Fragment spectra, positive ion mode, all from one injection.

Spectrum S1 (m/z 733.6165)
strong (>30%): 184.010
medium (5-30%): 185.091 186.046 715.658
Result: Ion formula probably C41H84N2O6P+. The selected precursor is its M+2 isotope peak. RT = 20.6 min

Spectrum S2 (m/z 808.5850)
strong (>30%): 146.983 [C2H5NaO4P+] 603.539 [C39H71O4+] 625.521
medium (5-30%): 265.254 [C18H33O+] 467.256 [C23H41NaO6P+] 749.514 [C41H75NaO8P+ (C3H9N lost)] 808.588 [precursor]
weak (<5%): 184.075 504.348
Result: The ion is C44H84NNaO8P+. Likely class: Glycerophospholipids. (p = 0.95). RT = 20.8 min

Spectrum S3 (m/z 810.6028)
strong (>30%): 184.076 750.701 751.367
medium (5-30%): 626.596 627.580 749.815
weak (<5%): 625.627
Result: Ion formula probably C46H85NO8P+. This scan alone may not settle the call. Some main peaks are unassigned, so the spectrum may be mixed. RT = 20.9 min

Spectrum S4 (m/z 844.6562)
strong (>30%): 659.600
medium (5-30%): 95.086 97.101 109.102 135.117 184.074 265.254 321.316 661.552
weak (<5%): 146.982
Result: Small ions: 109.102 C8H13+, 95.086 C7H11+. RT = 20.9 min

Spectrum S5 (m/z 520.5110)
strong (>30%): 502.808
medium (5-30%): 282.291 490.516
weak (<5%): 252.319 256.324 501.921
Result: Likely inorganic or metal-containing ion. This scan alone may not settle the call. (p = 0.78). RT = 21.0 min

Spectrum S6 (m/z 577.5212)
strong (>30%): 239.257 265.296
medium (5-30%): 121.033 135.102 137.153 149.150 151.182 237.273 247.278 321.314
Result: Ion formula probably C37H69O4+. This scan alone may not settle the call. Some main peaks are unassigned, so the spectrum may be mixed. RT = 21.2 min

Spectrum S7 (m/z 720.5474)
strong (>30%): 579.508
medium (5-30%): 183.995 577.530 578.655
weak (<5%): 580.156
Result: Ion formula probably C39H77NO8P+. The selected precursor is its M+2 isotope peak. RT = 21.2 min

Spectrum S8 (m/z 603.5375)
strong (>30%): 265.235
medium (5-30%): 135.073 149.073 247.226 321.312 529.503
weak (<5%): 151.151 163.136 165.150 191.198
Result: The ion is C39H71O4+. This scan alone may not settle the call. Some main peaks are unassigned, so the spectrum may be mixed. RT = 21.2 min

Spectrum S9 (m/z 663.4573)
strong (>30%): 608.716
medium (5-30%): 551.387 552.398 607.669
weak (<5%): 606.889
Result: The ion is C42H64O4P+. This scan alone may not settle the call. Some main peaks are unassigned, so the spectrum may be mixed. RT = 21.4 min

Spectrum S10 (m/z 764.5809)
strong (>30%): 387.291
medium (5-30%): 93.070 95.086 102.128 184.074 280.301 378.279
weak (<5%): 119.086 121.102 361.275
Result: Small ions: 102.128 C6H16N+, 95.086 C7H11+, 93.070 C7H9+. RT = 21.4 min

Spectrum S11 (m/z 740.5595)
strong (>30%): 146.983 [C2H5NaO4P+] 279.270 [C19H35O+] 681.488 [C37H71NaO7P+ (C3H9N lost)]
medium (5-30%): 95.086 [C7H11+] 164.009 [C2H8NNaO4P+] 535.512 [C35H67O3+] 557.494 [C35H66NaO3+ (C5H14NO4P lost)] 577.523 [C37H69O4+ (C3H11NNaO3P lost)] 599.505 740.561 [precursor]
Result: Likely formula C40H80NO7P ([M+Na]+, ion C40H80NNaO7P+). Likely class: Glycerophospholipids. (p = 0.88). RT = 21.4 min

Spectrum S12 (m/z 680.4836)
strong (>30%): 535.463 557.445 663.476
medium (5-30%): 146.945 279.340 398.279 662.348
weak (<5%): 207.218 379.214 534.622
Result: Ion formula probably C42H67NO4P+. This ion alone may not settle the call. RT = 21.4 min

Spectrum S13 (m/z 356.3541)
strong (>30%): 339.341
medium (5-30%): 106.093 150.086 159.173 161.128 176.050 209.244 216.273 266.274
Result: The ion is C22H46NO2+. RT = 21.5 min

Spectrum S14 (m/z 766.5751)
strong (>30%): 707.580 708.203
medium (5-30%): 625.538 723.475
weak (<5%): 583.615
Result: Ion formula probably C44H81NO7P+. This scan alone may not settle the call. RT = 21.5 min

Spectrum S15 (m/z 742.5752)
strong (>30%): 537.527 [C35H69O3+] 683.503 [C37H73NaO7P+ (C3H9N lost)] 742.576 [precursor]
medium (5-30%): 146.983 [C2H5NaO4P+] 559.509 [C35H68NaO3+ (C5H14NO4P lost)]
Result: Likely formula C40H82NO7P ([M+Na]+, ion C40H82NNaO7P+). Likely class: Glycerophospholipids. (p = 0.95). RT = 21.7 min

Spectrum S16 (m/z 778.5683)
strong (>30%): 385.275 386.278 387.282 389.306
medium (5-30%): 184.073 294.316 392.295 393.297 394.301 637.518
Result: Not annotated. RT = 21.7 min

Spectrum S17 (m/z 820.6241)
strong (>30%): 184.026 679.561
medium (5-30%): 552.349 [C30H51NO6P+]
weak (<5%): 508.361 760.579
Result: Probably PC O-40:6, C48H86NO7P, as [M+H]+. This scan alone may not settle the call. (p = 0.73). RT = 21.8 min

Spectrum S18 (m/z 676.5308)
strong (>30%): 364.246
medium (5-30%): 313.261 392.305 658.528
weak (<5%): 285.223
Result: The ion is C37H75NO7P+. This scan alone may not settle the call. RT = 21.9 min

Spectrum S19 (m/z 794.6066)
strong (>30%): 146.983 [C2H5NaO4P+] 184.074 589.559 [C39H73O3+] 611.540 [C39H72NaO3+ (C5H14NO4P lost)] 735.534 [C41H77NaO7P+ (C3H9N lost)]
medium (5-30%): 95.086 [C7H11+] 97.102 [C7H13+] 111.117 [C8H15+] 653.553 794.607 [precursor]
Result: Tentatively the lipid PC O-36:2 (C44H86NO7P, [M+Na]+). (p = 0.65). RT = 21.9 min

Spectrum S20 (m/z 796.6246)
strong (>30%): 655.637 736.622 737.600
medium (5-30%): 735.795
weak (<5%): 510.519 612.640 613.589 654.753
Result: Ion formula probably C46H87NO7P+. RT = 21.9 min

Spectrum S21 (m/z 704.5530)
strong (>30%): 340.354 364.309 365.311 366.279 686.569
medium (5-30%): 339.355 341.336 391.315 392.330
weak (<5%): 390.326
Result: The ion is C39H77NO7P+. Likely class: Glycerophospholipids. The selected precursor is its M+2 isotope peak. (p = 0.90). RT = 21.9 min

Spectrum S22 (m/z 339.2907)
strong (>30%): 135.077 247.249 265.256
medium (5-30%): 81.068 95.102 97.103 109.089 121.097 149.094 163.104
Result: Likely formula C21H38O3 ([M+H]+, ion C21H39O3+). Some main peaks are unassigned, so the spectrum may be mixed. RT = 22.0 min

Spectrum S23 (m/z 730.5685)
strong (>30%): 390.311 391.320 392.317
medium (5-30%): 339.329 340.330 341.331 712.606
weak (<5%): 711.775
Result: Ion formula probably C41H79NO7P+. The selected precursor is its M+2 isotope peak. RT = 22.0 min

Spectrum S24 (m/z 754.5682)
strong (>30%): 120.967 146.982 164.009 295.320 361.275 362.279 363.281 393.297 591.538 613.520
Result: No annotation. RT = 22.1 min

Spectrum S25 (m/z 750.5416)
strong (>30%): 164.009 [C2H8NNaO4P+] 707.503 [C39H73NaO7P+ (C2H5N lost)] 750.545 [precursor]
medium (5-30%): 120.967 145.999 [C2H6NNaO3P+] 305.286 [C21H37O+] 412.261 [C20H40NNaO4P+] 441.240 [C21H39NaO6P+] 587.543 [C39H71O3+ (C2H7NNaO4P lost)] 609.525 [C39H70NaO3+ (C2H8NO4P lost)]
Result: Tentatively the lipid PE O-36:3 (C41H78NO7P, [M+Na]+). This ion alone may not settle the call. (p = 0.54). RT = 22.1 min

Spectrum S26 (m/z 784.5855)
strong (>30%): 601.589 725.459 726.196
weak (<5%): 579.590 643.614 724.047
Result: Ion formula probably C42H84NNaO8P+. This scan alone may not settle the call. Some main peaks are unassigned, so the spectrum may be mixed. RT = 22.2 min

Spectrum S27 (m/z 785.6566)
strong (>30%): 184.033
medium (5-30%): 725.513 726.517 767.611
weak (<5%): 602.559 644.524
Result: Tentatively the lipid SM 40:2;O2 (C45H89N2O6P, [M+H]+). (p = 0.65). RT = 22.3 min

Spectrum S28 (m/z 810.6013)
strong (>30%): 146.983 [C2H5NaO4P+] 605.554 [C39H73O4+] 627.536 [C39H72NaO4+ (C5H14NO4P lost)]
medium (5-30%): 467.256 [C23H41NaO6P+] 751.529 [C41H77NaO8P+ (C3H9N lost)] 810.603 [precursor]
weak (<5%): 184.075 265.254
Result: Probably PC 36:1, C44H86NO8P, as [M+Na]+. This scan alone may not settle the call. (p = 0.75). RT = 22.4 min

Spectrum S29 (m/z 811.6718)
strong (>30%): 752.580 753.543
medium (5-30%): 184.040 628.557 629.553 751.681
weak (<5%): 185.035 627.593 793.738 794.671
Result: Ion formula probably C47H92N2O6P+. This scan alone may not settle the call. RT = 22.4 min

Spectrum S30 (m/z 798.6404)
strong (>30%): 184.089 739.602 [C44H84O6P+ (C2H5NO lost)]
medium (5-30%): 615.676 738.695 798.636 [precursor]
weak (<5%): 657.679
Result: Probably PC O-38:3, C46H88NO7P, as [M+H]+. This scan alone may not settle the call. (p = 0.76). RT = 22.5 min

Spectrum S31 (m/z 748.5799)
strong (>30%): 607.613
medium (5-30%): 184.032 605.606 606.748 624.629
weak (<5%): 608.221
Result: Ion formula probably C41H81NO8P+. The selected precursor is its M+2 isotope peak. RT = 22.5 min

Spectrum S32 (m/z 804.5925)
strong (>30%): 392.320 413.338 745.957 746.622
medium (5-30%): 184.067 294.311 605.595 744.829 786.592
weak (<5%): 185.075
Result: The ion is C47H83NO7P+. This scan alone may not settle the call. RT = 22.6 min

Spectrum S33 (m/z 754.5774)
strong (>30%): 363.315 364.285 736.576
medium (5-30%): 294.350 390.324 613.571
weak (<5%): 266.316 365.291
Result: Tentatively the lipid PE O-38:4 (C43H80NO7P, [M+H]+). RT = 22.6 min

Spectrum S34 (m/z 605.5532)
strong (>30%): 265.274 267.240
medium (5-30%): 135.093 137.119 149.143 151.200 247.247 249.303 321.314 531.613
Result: Ion formula probably C39H73O4+. This scan alone may not settle the call. Some main peaks are unassigned, so the spectrum may be mixed. RT = 22.7 min

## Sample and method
Source: Homo sapiens
MS platform: LTQ Orbitrap Velos
Study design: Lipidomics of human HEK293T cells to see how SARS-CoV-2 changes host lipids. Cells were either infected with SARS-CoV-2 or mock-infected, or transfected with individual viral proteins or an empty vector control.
Treatment: GFP plasmid
Strain: HEK293T
Time: 48 h
Material: cells
Study: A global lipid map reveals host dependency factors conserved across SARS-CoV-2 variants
